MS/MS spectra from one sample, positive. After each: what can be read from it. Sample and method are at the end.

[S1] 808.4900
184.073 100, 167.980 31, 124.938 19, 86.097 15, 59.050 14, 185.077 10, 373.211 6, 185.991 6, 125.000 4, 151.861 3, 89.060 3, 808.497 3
Low-mass fragments fit 86.097 C5H12N+, 59.050 C3H7O+. Retention 8.8 min.

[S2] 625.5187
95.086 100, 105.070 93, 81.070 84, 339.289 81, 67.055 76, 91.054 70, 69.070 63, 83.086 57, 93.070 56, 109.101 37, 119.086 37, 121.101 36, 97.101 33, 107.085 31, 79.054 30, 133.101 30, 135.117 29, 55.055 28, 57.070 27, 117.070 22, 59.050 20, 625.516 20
Tentative composition C41H69O4+. (p = 0.80). Retention 9.3 min.
Assigned peaks: 55.055 C4H7+; 57.070 C4H9+; 59.050 C3H7O+; 67.055 C5H7+; 69.070 C5H9+; 79.054 C6H7+; 81.070 C6H9+; 83.086 C6H11+; 91.054 C7H7+; 93.070 C7H9+; 95.086 C7H11+; 97.101 C7H13+; 105.070 C8H9+; 107.085 C8H11+; 109.101 C8H13+; 117.070 C9H9+; 119.086 C9H11+; 121.101 C9H13+; 133.101 C10H13+; 135.117 C10H15+; 339.289 C21H39O3+; 625.516 C41H69O4+ precursor

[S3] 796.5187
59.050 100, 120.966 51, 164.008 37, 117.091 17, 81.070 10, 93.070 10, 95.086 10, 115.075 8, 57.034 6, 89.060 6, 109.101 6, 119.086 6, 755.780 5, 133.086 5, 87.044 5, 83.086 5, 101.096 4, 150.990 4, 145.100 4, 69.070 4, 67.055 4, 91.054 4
Low-mass fragments fit 133.086 C6H13O3+, 117.091 C6H13O2+, 115.075 C6H11O2+, 109.101 C8H13+, 95.086 C7H11+, 93.070 C7H9+, 89.060 C4H9O2+, 81.070 C6H9+, 59.050 C3H7O+, 57.034 C3H5O+. Retention 9.4 min.

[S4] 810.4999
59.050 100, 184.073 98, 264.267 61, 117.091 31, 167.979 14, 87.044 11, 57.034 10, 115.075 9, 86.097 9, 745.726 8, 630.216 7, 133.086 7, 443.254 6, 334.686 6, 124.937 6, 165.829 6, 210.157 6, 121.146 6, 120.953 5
Low-mass fragments fit 133.086 C6H13O3+, 117.091 C6H13O2+, 115.075 C6H11O2+, 87.044 C4H7O2+, 86.097 C5H12N+, 59.050 C3H7O+, 57.034 C3H5O+. Retention 9.4 min.

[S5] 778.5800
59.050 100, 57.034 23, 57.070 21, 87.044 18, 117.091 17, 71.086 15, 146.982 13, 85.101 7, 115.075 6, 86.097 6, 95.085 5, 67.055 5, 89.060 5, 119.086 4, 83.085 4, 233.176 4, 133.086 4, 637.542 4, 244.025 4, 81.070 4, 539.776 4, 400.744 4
Low-mass fragments fit 117.091 C6H13O2+, 115.075 C6H11O2+, 87.044 C4H7O2+, 86.097 C5H12N+, 85.101 C6H13+, 71.086 C5H11+, 59.050 C3H7O+, 57.070 C4H9+, 57.034 C3H5O+. Retention 9.4 min.

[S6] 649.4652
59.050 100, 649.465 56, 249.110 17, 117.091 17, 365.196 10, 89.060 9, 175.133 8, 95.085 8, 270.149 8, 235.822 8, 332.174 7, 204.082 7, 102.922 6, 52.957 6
Low-mass fragments fit 117.091 C6H13O2+, 95.085 C7H11+, 89.060 C4H9O2+, 59.050 C3H7O+. Retention 9.5 min.

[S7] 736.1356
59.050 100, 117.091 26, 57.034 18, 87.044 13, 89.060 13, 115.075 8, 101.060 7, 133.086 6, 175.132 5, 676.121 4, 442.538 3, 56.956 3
Tentative formulas, best first: C31H30NO20+ (81% of fragment height). Under C31H30NO20+: main product ions: 175.132 C9H19O3+, 133.086 C6H13O3+, 117.091 C6H13O2+, 115.075 C6H11O2+, 101.060 C5H9O2+, 89.060 C4H9O2+, 87.044 C4H7O2+, 59.050 C3H7O+, 57.034 C3H5O+. Retention 9.5 min.

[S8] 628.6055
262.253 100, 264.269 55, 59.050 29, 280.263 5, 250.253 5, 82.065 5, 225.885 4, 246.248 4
Tentatively the lipid Cer 42:3;O2 (C42H79NO3, [M+H-H2O]+). (p = 0.53). Retention 9.6 min.
Assigned peaks: 59.050 C3H7O+; 82.065 C5H8N+; 250.253 C17H32N+; 262.253 C18H32N+; 264.269 C18H34N+; 280.263 C18H34NO+

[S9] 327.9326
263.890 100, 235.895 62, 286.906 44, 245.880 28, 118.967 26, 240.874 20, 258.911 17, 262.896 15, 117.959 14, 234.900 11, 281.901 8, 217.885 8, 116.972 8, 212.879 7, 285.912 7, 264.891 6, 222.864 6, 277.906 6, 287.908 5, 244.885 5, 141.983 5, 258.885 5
Reads as inorganic or metal-containing ion. (p = 0.80). Retention 9.7 min.

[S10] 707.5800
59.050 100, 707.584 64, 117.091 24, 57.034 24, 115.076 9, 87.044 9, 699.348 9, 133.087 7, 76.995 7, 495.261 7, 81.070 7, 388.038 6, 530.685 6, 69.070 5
Tentative formulas, best first: C43H79O7+ (71% of fragment height). The first would be C43H78O7 as [M+H]+. Under C43H79O7+: assigned ions: 117.091 C6H13O2+, 115.076 C6H11O2+, 87.044 C4H7O2+, 81.070 C6H9+, 69.070 C5H9+, 59.050 C3H7O+, 57.034 C3H5O+. Retention 9.7 min.

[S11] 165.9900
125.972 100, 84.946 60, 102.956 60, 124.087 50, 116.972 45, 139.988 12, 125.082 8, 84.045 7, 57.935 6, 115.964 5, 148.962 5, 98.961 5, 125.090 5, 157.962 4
Reads as inorganic or metal-containing ion. (p = 0.80). Retention 9.7 min.

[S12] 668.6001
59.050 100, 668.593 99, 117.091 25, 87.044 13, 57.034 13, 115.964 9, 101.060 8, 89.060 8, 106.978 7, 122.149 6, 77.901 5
Tentative formulas, best first: C41H82NO3S+ (73% of fragment height). Low-mass fragments fit 117.091 C6H13O2+, 101.060 C5H9O2+, 89.060 C4H9O2+, 87.044 C4H7O2+, 59.050 C3H7O+, 57.034 C3H5O+. Retention 9.7 min.

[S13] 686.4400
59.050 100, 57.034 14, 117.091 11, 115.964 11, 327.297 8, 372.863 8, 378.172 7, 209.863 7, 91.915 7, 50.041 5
Low-mass fragments fit 117.091 C6H13O2+, 59.050 C3H7O+, 57.034 C3H5O+. Retention 9.7 min.

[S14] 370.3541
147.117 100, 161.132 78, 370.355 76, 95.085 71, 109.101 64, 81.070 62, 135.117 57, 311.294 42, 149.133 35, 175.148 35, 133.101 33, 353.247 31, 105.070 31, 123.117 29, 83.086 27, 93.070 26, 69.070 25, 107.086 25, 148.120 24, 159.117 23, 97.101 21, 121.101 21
The ion is C27H45+. Class: Steroids and steroid derivatives. The selected precursor is its M+1 isotope peak. (p = 0.97). Retention 10.1 min.

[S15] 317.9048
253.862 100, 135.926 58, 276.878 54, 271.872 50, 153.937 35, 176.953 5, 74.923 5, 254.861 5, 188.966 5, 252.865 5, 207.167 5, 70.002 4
Reads as inorganic or metal-containing ion. (p = 0.80). Retention 11.7 min.

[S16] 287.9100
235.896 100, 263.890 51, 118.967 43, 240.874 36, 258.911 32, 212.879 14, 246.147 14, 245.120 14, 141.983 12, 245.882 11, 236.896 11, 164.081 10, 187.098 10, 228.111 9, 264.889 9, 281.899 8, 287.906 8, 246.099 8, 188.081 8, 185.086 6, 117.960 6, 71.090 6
Reads as inorganic or metal-containing ion. (p = 0.80). Retention 11.7 min.

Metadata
Species: Mus musculus
MS platform: Q Exactive
Preparation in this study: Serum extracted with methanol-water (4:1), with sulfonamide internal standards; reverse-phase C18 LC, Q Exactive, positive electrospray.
Run details: method: C18 reverse phase, positive mode, Q Exactive; strain: C57BL/6N; material: serum; extract: methanol-water (4:1); health: healthy; treatment: control (no sleep deprivation)
Title: ONR Primary - plasma
Repository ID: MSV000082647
